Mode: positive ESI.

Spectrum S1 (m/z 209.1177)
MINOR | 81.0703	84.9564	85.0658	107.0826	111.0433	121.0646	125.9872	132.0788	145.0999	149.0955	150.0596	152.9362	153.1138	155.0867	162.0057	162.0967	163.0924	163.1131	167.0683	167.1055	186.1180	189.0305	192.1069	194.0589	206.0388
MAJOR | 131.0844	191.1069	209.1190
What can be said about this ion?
Precursor loses H2O to 191.1069, CH2O2 to 163.1131, 3 H2O to 155.0867, C2H4O2 to 149.0955. Fragments: 191.1069 C12H15O2+, 131.0844 C10H11+. Likely formula C12H16O3 ([M+H]+, ion C12H17O3+). Eluted at 2.5 min.

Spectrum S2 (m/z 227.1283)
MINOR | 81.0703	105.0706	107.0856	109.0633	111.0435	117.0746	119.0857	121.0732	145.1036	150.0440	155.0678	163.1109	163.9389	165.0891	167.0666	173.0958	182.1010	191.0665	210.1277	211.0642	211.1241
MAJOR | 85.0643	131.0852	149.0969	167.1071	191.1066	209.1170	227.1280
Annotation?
Precursor loses H2O to 209.1170, 2 H2O to 191.1066, C2H4O2 to 167.1071, CH2O2 + H2O to 163.1109. [M+H]+ of C12H18O4; a weak lead is 12-hydroxyjasmonic acid, O=C(O)CC1CCC(=O)C1CC=CCCO or something close to it. Eluted at 2.5 min.
Possible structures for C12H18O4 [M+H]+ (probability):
- 12-hydroxyjasmonic acid, O=C(O)CC1CCC(=O)C1CC=CCCO, p=0.44
- 4'-hydroxyjasmonic acid, CC(O)C=CCC1C(=O)CCC1CC(=O)O, p=0.03
- other, p=0.53

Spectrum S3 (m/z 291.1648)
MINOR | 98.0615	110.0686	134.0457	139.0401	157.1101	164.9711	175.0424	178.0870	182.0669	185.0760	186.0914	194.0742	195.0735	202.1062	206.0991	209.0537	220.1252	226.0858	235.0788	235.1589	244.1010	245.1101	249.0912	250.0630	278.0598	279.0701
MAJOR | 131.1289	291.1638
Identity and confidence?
Fragments with one fitting formula: 131.1289 C5H15N4+, 98.0615 C5H8NO+. No formula scored well. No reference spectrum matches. Eluted at 2.5 min.

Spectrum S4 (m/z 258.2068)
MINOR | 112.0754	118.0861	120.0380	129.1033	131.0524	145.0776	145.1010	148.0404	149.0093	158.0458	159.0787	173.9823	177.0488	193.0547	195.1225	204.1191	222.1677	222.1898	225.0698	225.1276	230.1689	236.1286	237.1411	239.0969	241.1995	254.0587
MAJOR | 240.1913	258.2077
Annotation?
Best ion formula, uncertain: C14H28NO3+. A better scan would help confirm this. Eluted at 2.5 min.

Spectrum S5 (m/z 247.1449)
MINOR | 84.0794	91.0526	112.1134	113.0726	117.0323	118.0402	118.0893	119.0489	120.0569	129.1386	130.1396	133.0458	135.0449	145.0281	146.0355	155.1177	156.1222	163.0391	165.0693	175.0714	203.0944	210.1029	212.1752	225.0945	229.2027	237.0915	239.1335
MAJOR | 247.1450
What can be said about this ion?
Fragments with one fitting formula: 129.1386 C7H17N2+, 113.0726 C5H9N2O+, 112.1134 C7H14N+, 84.0794 C5H10N+. Possible markers: 84.0794 (lysine or pipecolate immonium). Formula candidates: C14H19N2O2+ 0.58. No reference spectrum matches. Eluted at 2.5 min.

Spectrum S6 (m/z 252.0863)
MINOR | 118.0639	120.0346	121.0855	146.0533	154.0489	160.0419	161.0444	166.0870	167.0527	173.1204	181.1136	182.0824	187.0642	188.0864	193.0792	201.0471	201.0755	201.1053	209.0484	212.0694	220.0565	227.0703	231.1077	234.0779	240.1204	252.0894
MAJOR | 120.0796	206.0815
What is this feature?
Precursor loses CH2O2 to 206.0815. Peaks explained: 234.0779 C12H12NO4+, 206.0815 C11H12NO3+, 166.0870 C9H12NO2+, 161.0444 C6H9O5+, 120.0796 C8H10N+, 118.0639 C8H8N+. Likely formula C12H13NO5 ([M+H]+, ion C12H14NO5+). Eluted at 2.5 min.

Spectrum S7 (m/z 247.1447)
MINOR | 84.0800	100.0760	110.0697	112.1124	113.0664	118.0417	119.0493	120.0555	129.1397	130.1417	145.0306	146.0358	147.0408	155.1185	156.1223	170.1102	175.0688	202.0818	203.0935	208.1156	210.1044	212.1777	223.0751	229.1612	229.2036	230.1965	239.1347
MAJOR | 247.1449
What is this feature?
Fragments with one fitting formula: 129.1397 C7H17N2+, 112.1124 C7H14N+, 84.0800 C5H10N+. Possible markers: 84.0800 (lysine or pipecolate immonium). No formula scored well. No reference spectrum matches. Eluted at 2.5 min.

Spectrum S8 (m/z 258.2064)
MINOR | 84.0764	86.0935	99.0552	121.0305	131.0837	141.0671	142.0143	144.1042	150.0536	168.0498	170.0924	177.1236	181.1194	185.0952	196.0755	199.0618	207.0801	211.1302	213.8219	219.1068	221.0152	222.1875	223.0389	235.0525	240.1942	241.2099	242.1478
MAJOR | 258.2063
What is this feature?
Precursor loses H2O to 240.1942. Fragment formulas: 240.1942 C14H26NO2+, 222.1875 C14H24NO+. Best ion formula, uncertain: C14H28NO3+. Eluted at 2.5 min.

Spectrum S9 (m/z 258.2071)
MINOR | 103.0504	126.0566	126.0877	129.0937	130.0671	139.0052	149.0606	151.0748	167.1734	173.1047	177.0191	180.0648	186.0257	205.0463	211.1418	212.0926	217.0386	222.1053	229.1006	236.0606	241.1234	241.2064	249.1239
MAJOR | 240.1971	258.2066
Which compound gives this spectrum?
Precursor loses H2O to 240.1971. Best ion formula, uncertain: C14H28NO3+. A better scan would help confirm this. Eluted at 2.5 min.

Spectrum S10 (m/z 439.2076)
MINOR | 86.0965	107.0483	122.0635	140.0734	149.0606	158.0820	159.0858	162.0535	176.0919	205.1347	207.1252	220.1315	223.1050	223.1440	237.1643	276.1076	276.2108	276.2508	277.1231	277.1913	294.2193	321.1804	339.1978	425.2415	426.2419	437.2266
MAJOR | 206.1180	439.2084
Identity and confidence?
Formula candidates: C21H31N2O8+ 0.10. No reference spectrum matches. Eluted at 2.6 min.

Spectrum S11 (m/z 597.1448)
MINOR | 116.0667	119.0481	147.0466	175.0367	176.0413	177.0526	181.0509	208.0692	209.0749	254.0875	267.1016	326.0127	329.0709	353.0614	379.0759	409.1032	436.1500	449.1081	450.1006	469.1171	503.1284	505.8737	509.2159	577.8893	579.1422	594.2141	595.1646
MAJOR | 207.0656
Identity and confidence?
Best ion formula, uncertain: C26H29O16+. A better scan would help confirm this. Eluted at 2.6 min.

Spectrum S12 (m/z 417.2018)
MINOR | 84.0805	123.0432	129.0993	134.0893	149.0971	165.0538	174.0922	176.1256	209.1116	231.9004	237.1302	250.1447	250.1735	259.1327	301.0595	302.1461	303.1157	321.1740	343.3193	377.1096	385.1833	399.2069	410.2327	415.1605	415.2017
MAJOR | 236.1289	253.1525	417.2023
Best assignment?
Likely formula C22H28N2O6 ([M+H]+, ion C22H29N2O6+). A better scan would help confirm this. Eluted at 2.6 min.
Possible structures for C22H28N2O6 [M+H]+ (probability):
- O=C(CCc1ccc(O)c(O)c1)NCCCCNC(=O)CCc1ccc(O)c(O)c1 (in silico), p=0.17
- O=C(CCc1ccc(O)cc1O)NCCCCNC(=O)CCc1ccc(O)cc1O, p=0.03
- other, p=0.80

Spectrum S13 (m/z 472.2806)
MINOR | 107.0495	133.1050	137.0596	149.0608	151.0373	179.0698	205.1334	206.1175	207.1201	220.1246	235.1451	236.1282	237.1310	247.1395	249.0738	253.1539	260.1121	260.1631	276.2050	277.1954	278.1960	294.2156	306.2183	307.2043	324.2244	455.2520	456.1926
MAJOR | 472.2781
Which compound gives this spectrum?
Precursor loses NH3 to 455.2520. Main product ions: 249.0738 C13H13O5+, 236.1282 C13H18NO3+, 206.1175 C12H16NO2+, 137.0596 C8H9O2+. Best ion formula, uncertain: C26H38N3O5+. Eluted at 2.7 min.
Possible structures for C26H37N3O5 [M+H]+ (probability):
- COc1cc(CCC(=O)NCCCN(CCCCN)C(=O)CCc2ccc(O)cc2)ccc1O (in silico), p=0.07
- COc1cc(CCC(=O)NCCCCNCCCNC(=O)CCc2ccc(O)cc2)ccc1O (in silico), p=0.03
- other, p=0.90

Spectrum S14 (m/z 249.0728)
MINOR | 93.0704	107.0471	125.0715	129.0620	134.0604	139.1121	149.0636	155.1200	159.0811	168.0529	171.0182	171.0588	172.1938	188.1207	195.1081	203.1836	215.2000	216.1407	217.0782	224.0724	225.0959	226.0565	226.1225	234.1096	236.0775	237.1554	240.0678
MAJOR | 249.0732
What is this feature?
Best ion formula, uncertain: C11H14NaO5+. Another ion of the same compound would help confirm this. Eluted at 2.7 min.

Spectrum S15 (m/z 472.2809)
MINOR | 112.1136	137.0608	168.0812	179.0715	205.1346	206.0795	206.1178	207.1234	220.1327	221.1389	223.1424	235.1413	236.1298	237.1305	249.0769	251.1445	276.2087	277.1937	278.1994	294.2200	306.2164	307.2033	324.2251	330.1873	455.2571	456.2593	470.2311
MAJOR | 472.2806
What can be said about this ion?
Precursor loses NH3 to 455.2571. Best ion formula, uncertain: C26H38N3O5+. Eluted at 2.7 min.
Possible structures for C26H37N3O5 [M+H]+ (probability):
- COc1cc(CCC(=O)NCCCN(CCCCN)C(=O)CCc2ccc(O)cc2)ccc1O (in silico), p=0.07
- COc1cc(CCC(=O)NCCCCNCCCNC(=O)CCc2ccc(O)cc2)ccc1O (in silico), p=0.03
- other, p=0.90

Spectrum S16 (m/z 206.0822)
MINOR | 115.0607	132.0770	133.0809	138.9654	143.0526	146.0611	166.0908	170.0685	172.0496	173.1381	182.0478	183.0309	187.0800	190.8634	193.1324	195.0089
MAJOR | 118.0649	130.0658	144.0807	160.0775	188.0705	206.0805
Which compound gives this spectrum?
Precursor loses H2O to 188.0705, CH2O2 to 160.0775. [M+H]+ of C11H11NO3, probably Indolelactic acid, O=C(O)C(O)Cc1c[nH]c2ccccc12. Eluted at 2.7 min.
Possible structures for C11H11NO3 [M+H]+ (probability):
- Indolelactic acid, O=C(O)C(O)Cc1c[nH]c2ccccc12, p=0.82
- other, p=0.18

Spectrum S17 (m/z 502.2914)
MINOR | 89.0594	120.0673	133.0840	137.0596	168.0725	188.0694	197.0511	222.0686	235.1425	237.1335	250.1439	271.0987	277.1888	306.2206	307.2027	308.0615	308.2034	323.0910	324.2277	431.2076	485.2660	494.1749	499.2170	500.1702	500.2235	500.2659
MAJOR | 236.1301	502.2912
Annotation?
Precursor loses NH3 to 485.2660. Formula candidates: C27H40N3O6+ 0.37. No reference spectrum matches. Eluted at 2.7 min.

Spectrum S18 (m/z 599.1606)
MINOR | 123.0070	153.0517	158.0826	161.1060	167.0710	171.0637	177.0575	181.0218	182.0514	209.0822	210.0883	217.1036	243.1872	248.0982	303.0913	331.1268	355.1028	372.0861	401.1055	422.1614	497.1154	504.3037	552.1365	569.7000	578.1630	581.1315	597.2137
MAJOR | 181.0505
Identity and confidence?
Best ion formula, uncertain: C26H31O16+. Eluted at 2.8 min.

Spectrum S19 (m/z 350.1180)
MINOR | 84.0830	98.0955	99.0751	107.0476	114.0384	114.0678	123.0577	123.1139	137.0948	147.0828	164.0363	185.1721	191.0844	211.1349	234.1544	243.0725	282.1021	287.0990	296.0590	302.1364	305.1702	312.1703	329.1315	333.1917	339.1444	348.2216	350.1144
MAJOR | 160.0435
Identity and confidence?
Main product ions: 164.0363 C5H10NO3S+, 160.0435 C6H10NO2S+, 147.0828 C7H15OS+, 123.0577 C3H11N2OS+, 114.0384 C5H8NS+, 98.0955 C6H12N+. [M+H]+ of C16H19N3O4S; a weak lead is Ampicillin, CC1(C)SC2C(NC(=O)C(N)c3ccccc3)C(=O)N2C1C(=O)O or something close to it. Eluted at 2.8 min.
Possible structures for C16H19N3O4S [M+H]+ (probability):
- Ampicillin, CC1(C)SC2C(NC(=O)C(N)c3ccccc3)C(=O)N2C1C(=O)O, p=0.58
- other, p=0.42

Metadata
Organism or sample type: Mus musculus
Instrument: maXis
Study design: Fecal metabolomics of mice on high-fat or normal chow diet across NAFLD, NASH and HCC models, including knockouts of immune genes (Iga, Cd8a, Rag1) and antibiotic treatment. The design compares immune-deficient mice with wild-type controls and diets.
Material: feces
Method: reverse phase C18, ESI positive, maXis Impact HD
Antibiotics: none
Treatment: normal chow diet
Time: 6 months
Extract: ethanol-water (9:1)
Health: NASH, HCC
Strain: C57Bl/6
Dataset: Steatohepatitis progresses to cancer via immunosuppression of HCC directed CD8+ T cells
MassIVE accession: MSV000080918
